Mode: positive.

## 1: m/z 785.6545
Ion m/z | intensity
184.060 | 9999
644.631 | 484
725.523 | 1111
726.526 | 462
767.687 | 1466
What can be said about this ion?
Best ion formula, uncertain: C45H90N2O6P+. A better scan would help confirm this. RT 1345 s.

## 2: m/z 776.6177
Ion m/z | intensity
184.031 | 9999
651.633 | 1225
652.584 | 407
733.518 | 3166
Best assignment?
Likely the lipid PC 35:0 (C43H86NO8P, [M+H]+). Confidence 0.89. RT 1345 s.

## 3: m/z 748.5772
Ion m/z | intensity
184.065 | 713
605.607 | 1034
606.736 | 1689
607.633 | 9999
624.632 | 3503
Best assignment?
Best ion formula, uncertain: C41H81NO8P+. The selected precursor is its M+2 isotope peak. RT 1348 s.

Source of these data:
Sample origin: Homo sapiens
Instrument: LTQ Orbitrap Velos
This injection: time: 48 h; material: cells; strain: HEK293T; treatment: viral protein NSP1 plasmid
Study: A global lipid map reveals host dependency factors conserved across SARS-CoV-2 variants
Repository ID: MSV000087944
